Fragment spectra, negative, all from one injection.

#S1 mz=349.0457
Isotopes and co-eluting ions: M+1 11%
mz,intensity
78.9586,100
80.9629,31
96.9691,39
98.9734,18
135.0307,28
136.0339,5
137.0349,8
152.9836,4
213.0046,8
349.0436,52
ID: Likely inorganic or metal-containing ion. Estimated probability 0.80. Retention 4.3 min. Energy setting: 35.

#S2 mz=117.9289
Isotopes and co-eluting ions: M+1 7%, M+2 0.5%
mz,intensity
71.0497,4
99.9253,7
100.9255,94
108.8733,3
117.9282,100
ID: Likely inorganic or metal-containing ion. This scan alone may not settle the call. Estimated probability 0.78. Retention 4.2 min. Energy setting: 35.

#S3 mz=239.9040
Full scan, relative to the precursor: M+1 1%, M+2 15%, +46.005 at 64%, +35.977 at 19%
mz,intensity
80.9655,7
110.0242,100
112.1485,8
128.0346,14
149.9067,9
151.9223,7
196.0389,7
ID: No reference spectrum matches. No formula scored well. Retention 4.2 min. Energy setting: 35.

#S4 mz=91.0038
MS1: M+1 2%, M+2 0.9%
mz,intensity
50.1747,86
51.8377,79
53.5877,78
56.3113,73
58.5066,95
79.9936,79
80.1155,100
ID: Likely inorganic or metal-containing ion. This scan alone may not settle the call. Estimated probability 0.70. Retention 4.3 min. Energy setting: 35.

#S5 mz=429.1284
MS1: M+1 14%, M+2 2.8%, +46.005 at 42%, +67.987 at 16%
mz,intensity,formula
92.0250,4,C4H2N3-
135.0307,100,C5H3N4O-
429.1251,14,C16H21N4O10- (precursor)
ID: Tentatively O=c1[nH]cnc2c1ncn2C1OC(CO)C(OC2OC(CO)C(O)C(O)C2O)C1O or a related isomer (C16H22N4O10, [M-H]-). Likely class: Purine nucleosides. Estimated probability 0.50. Retention 4.3 min. Energy setting: 35.
Structure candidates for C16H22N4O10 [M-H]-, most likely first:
  O=c1[nH]cnc2c1ncn2C1OC(CO)C(OC2OC(CO)C(O)C(O)C2O)C1O: 0.14
  something else: 0.86

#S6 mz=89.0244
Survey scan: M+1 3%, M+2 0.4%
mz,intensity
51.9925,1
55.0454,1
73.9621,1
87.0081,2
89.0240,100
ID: Ion C3H5O3-, likely [M-H]- of C3H6O3; structure open. Retention 4.1 min. Energy setting: 35.

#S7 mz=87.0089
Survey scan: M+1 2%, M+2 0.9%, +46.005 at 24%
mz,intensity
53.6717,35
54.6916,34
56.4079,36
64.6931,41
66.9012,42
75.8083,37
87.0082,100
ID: Tentative composition C3H3O3-. May be an in-source fragment. Much of the strong signal is not assigned to this ion. Retention 4.3 min. Energy setting: 35.

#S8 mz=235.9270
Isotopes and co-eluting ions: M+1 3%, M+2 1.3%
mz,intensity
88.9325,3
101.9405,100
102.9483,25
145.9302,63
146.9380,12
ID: Likely inorganic or metal-containing ion. Estimated probability 0.80. Retention 4.3 min. Energy setting: 35.

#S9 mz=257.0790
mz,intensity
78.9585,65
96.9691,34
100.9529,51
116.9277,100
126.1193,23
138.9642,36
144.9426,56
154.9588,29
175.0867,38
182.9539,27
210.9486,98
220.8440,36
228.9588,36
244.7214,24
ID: Ion formula C10H13N2O6-; adduct and structure open. This scan alone may not settle the call. Much of the strong signal is not assigned to this ion. The spectrum may be mixed. Retention 4.3 min. Energy setting: 35.

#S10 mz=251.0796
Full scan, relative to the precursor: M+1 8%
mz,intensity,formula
84.0743,4,
88.1213,5,
94.9164,11,
135.0307,100,C5H3N4O-
136.8938,15,
138.9064,8,
139.8933,5,
161.0459,12,C7H5N4O- (loss of C3H6O3)
183.1965,5,
251.0780,48,C10H11N4O4- (precursor)
ID: [M-H]- of C10H12N4O4; best candidate, uncertain: Deoxyinosine, O=c1[nH]cnc2c1ncn2C1CC(O)C(CO)O1. Estimated probability 0.59. Retention 4.3 min. Energy setting: 35.
Structure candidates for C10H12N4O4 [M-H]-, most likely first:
  Deoxyinosine, O=c1[nH]cnc2c1ncn2C1CC(O)C(CO)O1: 0.59
  something else: 0.41

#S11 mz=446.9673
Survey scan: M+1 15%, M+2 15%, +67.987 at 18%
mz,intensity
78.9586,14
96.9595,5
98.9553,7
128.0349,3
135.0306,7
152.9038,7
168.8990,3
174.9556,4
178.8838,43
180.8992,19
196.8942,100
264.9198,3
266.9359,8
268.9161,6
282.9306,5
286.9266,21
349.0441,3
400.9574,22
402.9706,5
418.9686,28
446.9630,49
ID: Likely inorganic or metal-containing ion. Estimated probability 0.80. Retention 4.3 min. Energy setting: 35.

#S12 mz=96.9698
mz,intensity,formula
78.9586,100,O3P- (loss of H2O)
79.9569,63,
ID: Ion formula H2O4P-; adduct and structure open. May be an in-source fragment. Estimated probability 0.96. The spectrum may be mixed. Retention 4.2 min. Energy setting: 35.

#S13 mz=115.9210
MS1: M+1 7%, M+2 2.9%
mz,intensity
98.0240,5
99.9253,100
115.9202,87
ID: Likely inorganic or metal-containing ion. Estimated probability 0.65. Retention 4.3 min. Energy setting: 35.

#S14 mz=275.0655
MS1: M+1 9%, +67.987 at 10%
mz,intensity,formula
72.0085,5,C2H2NO2-
78.9586,21,
96.9692,30,
118.0657,12,C8H8N-
128.0501,23,C9H6N-
131.0370,10,
144.0449,84,C9H6NO-
146.0605,54,C9H8NO-
172.0398,6,C10H6NO2-
190.0503,100,C10H8NO3- (loss of CH4NNaO2)
207.0765,7,C10H11N2O3- (loss of CHNaO2)
257.0066,5,
258.0374,20,C11H9NNaO5- (loss of NH3)
ID: Likely Kynurenine, Nc1ccccc1C(=O)CC(N)C(=O)O (C10H12N2O3, [M-H+HCOONa]-). This ion alone may not settle the call. Estimated probability 0.88. Retention 4.1 min. Energy setting: 35.

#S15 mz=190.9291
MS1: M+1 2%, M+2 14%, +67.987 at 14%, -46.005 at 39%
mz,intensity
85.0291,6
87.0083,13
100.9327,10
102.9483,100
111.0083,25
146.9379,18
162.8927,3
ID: Likely inorganic or metal-containing ion. Estimated probability 0.80. Retention 4.2 min. Energy setting: 35.

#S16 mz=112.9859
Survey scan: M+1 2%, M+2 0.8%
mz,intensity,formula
51.4874,6,
56.2828,6,
56.3392,5,
56.3624,6,
56.3774,7,
57.2612,6,
58.2195,6,
58.5542,8,
64.6370,6,
68.9953,100,CF3- (loss of CO2)
78.7268,5,
84.4743,6,
84.9901,17,CF3O- (loss of CO)
112.9849,18,C2F3O2- (precursor)
ID: Likely Trifluoroacetic acid, O=C(O)C(F)(F)F (C2HF3O2, [M-H]-). Estimated probability 0.81. Retention 4.3 min. Energy setting: 35.
Structure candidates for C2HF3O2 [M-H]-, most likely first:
  Trifluoroacetic acid, O=C(O)C(F)(F)F: 0.81
  something else: 0.19

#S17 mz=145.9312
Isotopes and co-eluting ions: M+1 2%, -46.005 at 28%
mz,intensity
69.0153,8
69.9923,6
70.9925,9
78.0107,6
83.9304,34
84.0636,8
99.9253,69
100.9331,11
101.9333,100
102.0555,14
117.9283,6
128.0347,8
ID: Likely inorganic or metal-containing ion. Estimated probability 0.80. Retention 4.3 min. Energy setting: 35.

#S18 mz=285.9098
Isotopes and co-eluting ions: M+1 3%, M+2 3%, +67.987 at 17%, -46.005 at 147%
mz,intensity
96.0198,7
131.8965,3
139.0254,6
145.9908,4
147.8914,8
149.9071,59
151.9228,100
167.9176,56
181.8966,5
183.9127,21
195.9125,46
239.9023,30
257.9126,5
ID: Likely inorganic or metal-containing ion. Estimated probability 0.80. Retention 4.3 min. Energy setting: 35.

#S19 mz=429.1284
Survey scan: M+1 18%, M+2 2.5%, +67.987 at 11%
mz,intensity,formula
92.0250,5,C4H2N3-
135.0307,100,C5H3N4O-
429.1251,21,C16H21N4O10- (precursor)
ID: Tentatively O=c1[nH]cnc2c1ncn2C1OC(CO)C(OC2OC(CO)C(O)C(O)C2O)C1O or a related isomer (C16H22N4O10, [M-H]-). Estimated probability 0.50. Retention 4.2 min. Energy setting: 35.
Structure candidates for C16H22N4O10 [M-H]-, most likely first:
  O=c1[nH]cnc2c1ncn2C1OC(CO)C(OC2OC(CO)C(O)C(O)C2O)C1O: 0.14
  something else: 0.86

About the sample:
Species: Homo sapiens
Mass spectrometer: Thermo Fusion Tribrid Orbitrap
Material: colon biopsy
Clinical group: non-IBD control
Treatment: none (non-IBD control)
This injection: factor: Control; sample source: Biopsy
Study: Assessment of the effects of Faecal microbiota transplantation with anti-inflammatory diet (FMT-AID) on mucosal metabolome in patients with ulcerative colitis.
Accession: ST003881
